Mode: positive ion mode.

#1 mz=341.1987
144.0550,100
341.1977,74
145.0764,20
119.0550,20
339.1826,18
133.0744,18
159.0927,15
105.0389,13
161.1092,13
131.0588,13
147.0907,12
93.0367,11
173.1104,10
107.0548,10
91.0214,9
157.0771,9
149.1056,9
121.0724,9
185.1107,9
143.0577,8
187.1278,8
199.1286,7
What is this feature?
By mass alone: 145.0764 C9H9N2+. Formula: undetermined. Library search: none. RT = 389 s

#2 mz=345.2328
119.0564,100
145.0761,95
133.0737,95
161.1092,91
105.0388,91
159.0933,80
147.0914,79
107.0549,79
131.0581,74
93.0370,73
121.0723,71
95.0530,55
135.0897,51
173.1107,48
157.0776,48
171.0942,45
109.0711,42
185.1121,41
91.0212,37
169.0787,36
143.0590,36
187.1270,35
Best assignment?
By mass alone: 145.0761 C9H9N2+. Formula: undetermined. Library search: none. RT = 390 s

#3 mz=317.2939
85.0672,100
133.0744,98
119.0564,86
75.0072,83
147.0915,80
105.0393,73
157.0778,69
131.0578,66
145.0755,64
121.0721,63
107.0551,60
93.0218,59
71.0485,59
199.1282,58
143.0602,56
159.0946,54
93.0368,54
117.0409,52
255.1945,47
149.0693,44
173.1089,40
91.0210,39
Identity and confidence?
By mass alone: 75.0072 C2H3O3+. Formula: undetermined. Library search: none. RT = 393 s

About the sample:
Sample origin: Sarcophyton glaucum
Acquired on: maXis
Run details: extract: dichloromethane-methanol (1:1); setting: Short Drop-Off; strain: S. glaucum clade F; latitude and longitude as deposited: 7.27 N, 134.53 E; method: C18 reverse phase, ESI positive, maXis; material: soft coral crude extract
Title: Sarcophyton coral samples from Palau
Repository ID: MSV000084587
